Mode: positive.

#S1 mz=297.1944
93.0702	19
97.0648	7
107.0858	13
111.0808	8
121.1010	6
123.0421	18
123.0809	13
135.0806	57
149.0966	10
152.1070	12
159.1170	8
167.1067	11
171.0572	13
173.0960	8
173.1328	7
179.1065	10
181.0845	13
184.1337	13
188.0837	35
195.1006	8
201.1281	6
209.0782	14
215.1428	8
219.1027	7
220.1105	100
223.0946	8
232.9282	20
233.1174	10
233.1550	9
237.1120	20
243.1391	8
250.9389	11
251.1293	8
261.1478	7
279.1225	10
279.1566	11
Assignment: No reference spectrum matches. Formula: undetermined. Small ions: 173.1328 C13H17+, 159.1170 C12H15+, 152.1070 C9H14NO+, 149.0966 C10H13O+, 135.0806 C9H11O+, 121.1010 C9H13+, 111.0808 C7H11O+, 107.0858 C8H11+, 97.0648 C6H9O+, 93.0702 C7H9+. tR 391 s.

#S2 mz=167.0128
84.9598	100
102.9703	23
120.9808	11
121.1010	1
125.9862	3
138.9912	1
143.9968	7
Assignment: Reads as inorganic or metal-containing ion. tR 378 s.

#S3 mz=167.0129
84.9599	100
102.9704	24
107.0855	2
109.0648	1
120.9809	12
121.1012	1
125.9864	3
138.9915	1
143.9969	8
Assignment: Reads as inorganic or metal-containing ion. tR 357 s.

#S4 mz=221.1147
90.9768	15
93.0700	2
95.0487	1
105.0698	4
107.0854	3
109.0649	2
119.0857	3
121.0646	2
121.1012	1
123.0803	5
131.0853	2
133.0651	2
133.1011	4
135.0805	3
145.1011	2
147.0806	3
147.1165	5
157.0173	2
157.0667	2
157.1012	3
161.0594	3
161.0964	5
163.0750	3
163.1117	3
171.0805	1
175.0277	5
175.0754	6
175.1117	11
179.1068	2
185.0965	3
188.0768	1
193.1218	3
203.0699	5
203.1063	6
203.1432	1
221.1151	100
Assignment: Best ion formula, uncertain: C11H18NaO3+. The call may need more than this one scan. tR 364 s.

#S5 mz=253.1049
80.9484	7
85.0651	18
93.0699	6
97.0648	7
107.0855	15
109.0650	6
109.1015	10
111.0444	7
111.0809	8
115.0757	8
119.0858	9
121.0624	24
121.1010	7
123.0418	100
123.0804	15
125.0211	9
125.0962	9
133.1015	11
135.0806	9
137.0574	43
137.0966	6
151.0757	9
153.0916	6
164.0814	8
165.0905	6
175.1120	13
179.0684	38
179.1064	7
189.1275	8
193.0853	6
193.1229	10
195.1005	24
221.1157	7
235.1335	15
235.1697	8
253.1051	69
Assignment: Ion C11H18NaO5+, likely [M+Na]+ of C11H18O5; structure open. tR 432 s.
Peak formulas, by exact mass: m/z 85.0651 C5H9O+ (loss of C6H9NaO4) | m/z 93.0699 C7H9+ (loss of C4H9NaO5) | m/z 97.0648 C6H9O+ (loss of C5H9NaO4) | m/z 107.0855 C8H11+ (loss of C3H7NaO5) | m/z 109.0650 C7H9O+ (loss of C4H9NaO4) | m/z 109.1015 C8H13+ (loss of C3H5NaO5) | m/z 111.0444 C6H7O2+ (loss of C5H11NaO3) | m/z 111.0809 C7H11O+ (loss of C4H7NaO4) | m/z 115.0757 C6H11O2+ (loss of C5H7NaO3) | m/z 119.0858 C9H11+ (loss of C2H7NaO5) | m/z 121.0624 C6H10NaO+ (loss of C5H8O4) | m/z 121.1010 C9H13+ (loss of C2H5NaO5) | m/z 123.0418 C5H8NaO2+ (loss of C6H10O3) | m/z 125.0211 C4H6NaO3+ (loss of C7H12O2) | m/z 125.0962 C8H13O+ (loss of C3H5NaO4) | m/z 133.1015 C10H13+ (loss of CH5NaO5) | m/z 135.0806 C9H11O+ (loss of C2H7NaO4) | m/z 137.0574 C6H10NaO2+ (loss of C5H8O3) | m/z 137.0966 C9H13O+ (loss of C2H5NaO4) | m/z 151.0757 C9H11O2+ (loss of C2H7NaO3) | m/z 153.0916 C9H13O2+ (loss of C2H5NaO3) | m/z 165.0905 C10H13O2+ (loss of CH5NaO3) | m/z 179.0684 C8H12NaO3+ (loss of C3H6O2) | m/z 179.1064 C11H15O2+ (loss of H3NaO3) | m/z 193.0853 C11H13O3+ (loss of H5NaO2) | m/z 253.1051 precursor

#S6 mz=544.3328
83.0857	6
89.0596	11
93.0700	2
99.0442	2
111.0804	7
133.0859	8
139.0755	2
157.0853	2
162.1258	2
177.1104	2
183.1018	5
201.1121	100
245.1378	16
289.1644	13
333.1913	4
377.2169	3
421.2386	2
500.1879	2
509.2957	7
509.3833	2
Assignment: Tentatively O=C(CCCCCCC(=O)OCCOCCOCCOCCO)OCCOCCOCCOCCO (C24H46O12, [M+NH4]+). Class: Fatty Acyls. tR 368 s.
Structure candidates for C24H46O12 [M+NH4]+, most likely first: O=C(CCCCCCC(=O)OCCOCCOCCOCCO)OCCOCCOCCOCCO (0.62) | something else (0.38)
Peak formulas, by exact mass: m/z 83.0857 C6H11+ | m/z 89.0596 C4H9O2+ | m/z 111.0804 C7H11O+ | m/z 133.0859 C6H13O3+ | m/z 183.1018 C10H15O3+ | m/z 201.1121 C10H17O4+ | m/z 245.1378 C12H21O5+ | m/z 289.1644 C14H25O6+ | m/z 509.2957 C24H45O11+ (loss of H2O + NH3)

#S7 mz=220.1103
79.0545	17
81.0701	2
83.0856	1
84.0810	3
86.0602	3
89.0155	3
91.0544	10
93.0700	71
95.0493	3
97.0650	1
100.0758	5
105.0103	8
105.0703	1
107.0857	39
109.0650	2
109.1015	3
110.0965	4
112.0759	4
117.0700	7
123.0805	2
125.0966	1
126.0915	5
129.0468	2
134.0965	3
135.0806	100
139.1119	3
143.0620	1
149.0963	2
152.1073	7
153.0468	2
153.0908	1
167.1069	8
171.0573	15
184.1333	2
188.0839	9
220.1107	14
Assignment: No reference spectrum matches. Formula: undetermined. Small ions: 152.1073 C9H14NO+, 117.0700 C9H9+, 93.0700 C7H9+, 91.0544 C7H7+, 79.0545 C6H7+. tR 391 s.

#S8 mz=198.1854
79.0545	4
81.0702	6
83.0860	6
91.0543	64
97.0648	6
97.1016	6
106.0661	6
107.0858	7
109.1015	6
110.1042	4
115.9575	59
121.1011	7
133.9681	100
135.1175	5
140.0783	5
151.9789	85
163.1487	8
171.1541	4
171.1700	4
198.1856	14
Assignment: Composition C12H24NO+; not identified further. Much of the strong signal is not assigned to this ion. tR 445 s.

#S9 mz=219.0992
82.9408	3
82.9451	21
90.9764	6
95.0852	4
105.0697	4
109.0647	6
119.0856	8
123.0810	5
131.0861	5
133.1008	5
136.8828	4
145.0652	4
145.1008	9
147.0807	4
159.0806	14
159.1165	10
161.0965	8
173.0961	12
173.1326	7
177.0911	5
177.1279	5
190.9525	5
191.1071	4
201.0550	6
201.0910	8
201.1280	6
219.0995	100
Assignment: Best ion formula, uncertain: C11H16NaO3+. Another ion of the same compound would help confirm this. tR 376 s.

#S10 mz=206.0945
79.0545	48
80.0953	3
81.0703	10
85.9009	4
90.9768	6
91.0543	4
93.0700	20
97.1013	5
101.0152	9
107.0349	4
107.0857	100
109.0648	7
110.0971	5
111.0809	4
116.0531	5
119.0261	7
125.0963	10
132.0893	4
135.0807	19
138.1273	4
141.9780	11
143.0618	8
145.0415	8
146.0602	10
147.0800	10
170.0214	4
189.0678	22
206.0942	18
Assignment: Ion C9H17ClNO2+, likely [M+NH4]+ of C9H13ClO2; structure open. tR 392 s.
Peak formulas, by exact mass: m/z 79.0545 C6H7+ (loss of C3H10ClNO2) | m/z 81.0703 C6H9+ (loss of C3H8ClNO2) | m/z 91.0543 C7H7+ (loss of C2H10ClNO2) | m/z 93.0700 C7H9+ (loss of C2H8ClNO2) | m/z 97.1013 C7H13+ (loss of C2H4ClNO2) | m/z 101.0152 C5H6Cl+ (loss of C4H11NO2) | m/z 107.0857 C8H11+ (loss of CH6ClNO2) | m/z 109.0648 C7H9O+ (loss of C2H8ClNO) | m/z 111.0809 C7H11O+ (loss of C2H6ClNO) | m/z 119.0261 C5H8ClO+ (loss of C4H9NO) | m/z 125.0963 C8H13O+ (loss of CH4ClNO) | m/z 143.0618 C8H12Cl+ (loss of CH5NO2) | m/z 145.0415 C7H10ClO+ (loss of C2H7NO) | m/z 189.0678 C9H14ClO2+ (loss of NH3) | m/z 206.0942 precursor

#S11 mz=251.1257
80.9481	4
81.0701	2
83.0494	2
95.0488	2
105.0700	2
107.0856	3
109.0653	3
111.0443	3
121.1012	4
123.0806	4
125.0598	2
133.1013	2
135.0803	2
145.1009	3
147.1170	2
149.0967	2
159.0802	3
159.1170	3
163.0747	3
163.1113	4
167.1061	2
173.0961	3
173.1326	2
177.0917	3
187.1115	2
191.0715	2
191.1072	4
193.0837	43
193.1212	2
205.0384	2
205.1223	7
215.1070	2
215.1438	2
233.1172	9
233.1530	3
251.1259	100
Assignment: Ion C12H20NaO4+, likely [M+Na]+ of C12H20O4; structure open. tR 388 s.
Peak formulas, by exact mass: m/z 81.0701 C6H9+ (loss of C6H11NaO4) | m/z 83.0494 C5H7O+ (loss of C7H13NaO3) | m/z 95.0488 C6H7O+ (loss of C6H13NaO3) | m/z 105.0700 C8H9+ (loss of C4H11NaO4) | m/z 107.0856 C8H11+ (loss of C4H9NaO4) | m/z 109.0653 C7H9O+ (loss of C5H11NaO3) | m/z 111.0443 C6H7O2+ (loss of C6H13NaO2) | m/z 121.1012 C9H13+ (loss of C3H7NaO4) | m/z 125.0598 C7H9O2+ (loss of C5H11NaO2) | m/z 133.1013 C10H13+ (loss of C2H7NaO4) | m/z 135.0803 C9H11O+ (loss of C3H9NaO3) | m/z 145.1009 C11H13+ (loss of CH7NaO4) | m/z 147.1170 C11H15+ (loss of CH5NaO4) | m/z 149.0967 C10H13O+ (loss of C2H7NaO3) | m/z 159.0802 C11H11O+ (loss of CH9NaO3) | m/z 159.1170 C12H15+ (loss of H5NaO4) | m/z 163.0747 C10H11O2+ (loss of C2H9NaO2) | m/z 163.1113 C11H15O+ (loss of CH5NaO3) | m/z 167.1061 C10H15O2+ (loss of C2H5NaO2) | m/z 173.0961 C12H13O+ (loss of H7NaO3) | m/z 177.0917 C11H13O2+ (loss of CH7NaO2) | m/z 191.1072 C12H15O2+ (loss of H5NaO2) | m/z 193.0837 C9H14NaO3+ (loss of C3H6O) | m/z 251.1259 precursor

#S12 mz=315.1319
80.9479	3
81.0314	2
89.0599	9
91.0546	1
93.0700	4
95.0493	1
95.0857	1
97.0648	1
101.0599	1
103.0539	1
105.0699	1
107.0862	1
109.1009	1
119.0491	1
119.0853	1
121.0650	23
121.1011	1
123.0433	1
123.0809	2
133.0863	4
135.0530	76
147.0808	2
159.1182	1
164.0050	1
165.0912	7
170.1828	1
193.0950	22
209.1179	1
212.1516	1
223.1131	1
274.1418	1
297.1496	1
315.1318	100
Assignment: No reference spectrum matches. Formula: undetermined. Small ions: 133.0863 C6H13O3+, 121.0650 C8H9O+, 93.0700 C7H9+, 89.0599 C4H9O2+. tR 385 s.

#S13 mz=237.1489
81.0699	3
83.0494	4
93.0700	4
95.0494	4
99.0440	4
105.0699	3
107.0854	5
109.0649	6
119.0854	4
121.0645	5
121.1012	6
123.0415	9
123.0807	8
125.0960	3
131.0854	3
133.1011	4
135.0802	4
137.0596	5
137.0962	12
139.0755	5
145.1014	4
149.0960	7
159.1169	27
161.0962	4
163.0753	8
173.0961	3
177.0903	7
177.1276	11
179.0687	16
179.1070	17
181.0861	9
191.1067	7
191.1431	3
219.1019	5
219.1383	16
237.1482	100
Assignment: Ion C14H21O3+, likely [M+H]+ of C14H20O3; structure open. tR 401 s.
Structure candidates for C14H20O3 [M+H]+, most likely first: CC(=O)C=C(C)C12OOC(C=C1C)CC2(C)C (0.21) | CC(=O)C=C(C)C12OC1(C)C1OC1CC2(C)C (0.07) | CC(=O)C=CC12OC1(C)C1(CCC2(C)C)CO1 (0.05) | something else (0.67)
Peak formulas, by exact mass: m/z 81.0699 C6H9+ (loss of C8H12O3) | m/z 83.0494 C5H7O+ (loss of C9H14O2) | m/z 93.0700 C7H9+ (loss of C7H12O3) | m/z 95.0494 C6H7O+ (loss of C8H14O2) | m/z 99.0440 C5H7O2+ (loss of C9H14O) | m/z 105.0699 C8H9+ (loss of C6H12O3) | m/z 107.0854 C8H11+ (loss of C6H10O3) | m/z 109.0649 C7H9O+ (loss of C7H12O2) | m/z 119.0854 C9H11+ (loss of C5H10O3) | m/z 121.0645 C8H9O+ (loss of C6H12O2) | m/z 121.1012 C9H13+ (loss of C5H8O3) | m/z 125.0960 C8H13O+ (loss of C6H8O2) | m/z 131.0854 C10H11+ (loss of C4H10O3) | m/z 133.1011 C10H13+ (loss of C4H8O3) | m/z 135.0802 C9H11O+ (loss of C5H10O2) | m/z 137.0596 C8H9O2+ (loss of C6H12O) | m/z 137.0962 C9H13O+ (loss of C5H8O2) | m/z 139.0755 C8H11O2+ (loss of C6H10O) | m/z 145.1014 C11H13+ (loss of C3H8O3) | m/z 149.0960 C10H13O+ (loss of C4H8O2) | m/z 159.1169 C12H15+ (loss of C2H6O3) | m/z 161.0962 C11H13O+ (loss of C3H8O2) | m/z 163.0753 C10H11O2+ (loss of C4H10O) | m/z 173.0961 C12H13O+ (loss of C2H8O2) | m/z 177.0903 C11H13O2+ (loss of C3H8O) | m/z 177.1276 C12H17O+ (loss of C2H4O2) | m/z 179.1070 C11H15O2+ (loss of C3H6O) | m/z 181.0861 C10H13O3+ (loss of C4H8) | m/z 191.1067 C12H15O2+ (loss of C2H6O) | m/z 191.1431 C13H19O+ (loss of CH2O2) | m/z 219.1383 C14H19O2+ (loss of H2O) | m/z 237.1482 precursor

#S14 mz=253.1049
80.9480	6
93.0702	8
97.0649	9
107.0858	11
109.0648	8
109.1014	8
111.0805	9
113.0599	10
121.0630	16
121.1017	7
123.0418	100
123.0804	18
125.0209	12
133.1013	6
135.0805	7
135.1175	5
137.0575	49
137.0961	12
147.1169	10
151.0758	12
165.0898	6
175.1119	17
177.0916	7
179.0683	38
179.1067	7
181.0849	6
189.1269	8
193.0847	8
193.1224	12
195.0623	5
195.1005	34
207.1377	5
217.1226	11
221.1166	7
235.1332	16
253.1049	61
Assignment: Ion C11H18NaO5+, likely [M+Na]+ of C11H18O5; structure open. tR 460 s.
Peak formulas, by exact mass: m/z 93.0702 C7H9+ (loss of C4H9NaO5) | m/z 97.0649 C6H9O+ (loss of C5H9NaO4) | m/z 107.0858 C8H11+ (loss of C3H7NaO5) | m/z 109.0648 C7H9O+ (loss of C4H9NaO4) | m/z 109.1014 C8H13+ (loss of C3H5NaO5) | m/z 111.0805 C7H11O+ (loss of C4H7NaO4) | m/z 113.0599 C6H9O2+ (loss of C5H9NaO3) | m/z 121.0630 C6H10NaO+ (loss of C5H8O4) | m/z 121.1017 C9H13+ (loss of C2H5NaO5) | m/z 123.0418 C5H8NaO2+ (loss of C6H10O3) | m/z 125.0209 C4H6NaO3+ (loss of C7H12O2) | m/z 133.1013 C10H13+ (loss of CH5NaO5) | m/z 135.0805 C9H11O+ (loss of C2H7NaO4) | m/z 135.1175 C10H15+ (loss of CH3NaO5) | m/z 137.0575 C6H10NaO2+ (loss of C5H8O3) | m/z 137.0961 C9H13O+ (loss of C2H5NaO4) | m/z 151.0758 C9H11O2+ (loss of C2H7NaO3) | m/z 177.0916 C11H13O2+ (loss of H5NaO3) | m/z 179.0683 C8H12NaO3+ (loss of C3H6O2) | m/z 179.1067 C11H15O2+ (loss of H3NaO3) | m/z 193.0847 C9H14NaO3+ (loss of C2H4O2) | m/z 195.0623 C8H12NaO4+ (loss of C3H6O) | m/z 253.1049 precursor

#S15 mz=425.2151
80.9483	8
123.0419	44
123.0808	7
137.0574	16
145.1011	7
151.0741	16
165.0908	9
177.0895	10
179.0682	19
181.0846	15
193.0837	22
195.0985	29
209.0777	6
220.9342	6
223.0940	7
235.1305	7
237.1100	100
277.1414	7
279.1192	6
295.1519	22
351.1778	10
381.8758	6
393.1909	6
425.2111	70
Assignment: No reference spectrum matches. Formula: undetermined. Small ions: 145.1011 C11H13+. tR 460 s.

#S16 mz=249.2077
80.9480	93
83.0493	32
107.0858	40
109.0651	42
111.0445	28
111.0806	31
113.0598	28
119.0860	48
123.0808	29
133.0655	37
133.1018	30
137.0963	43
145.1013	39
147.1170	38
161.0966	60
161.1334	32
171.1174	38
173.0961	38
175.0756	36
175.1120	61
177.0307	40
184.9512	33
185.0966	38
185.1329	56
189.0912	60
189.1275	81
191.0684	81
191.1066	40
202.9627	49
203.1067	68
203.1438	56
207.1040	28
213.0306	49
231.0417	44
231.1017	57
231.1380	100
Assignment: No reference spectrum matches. Formula: undetermined. tR 430 s.

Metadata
Source given for the study: environmental samples
Instrument: Q Exactive
Extract: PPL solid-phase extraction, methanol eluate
Time: initial
Setting: dark incubation experiment
Material: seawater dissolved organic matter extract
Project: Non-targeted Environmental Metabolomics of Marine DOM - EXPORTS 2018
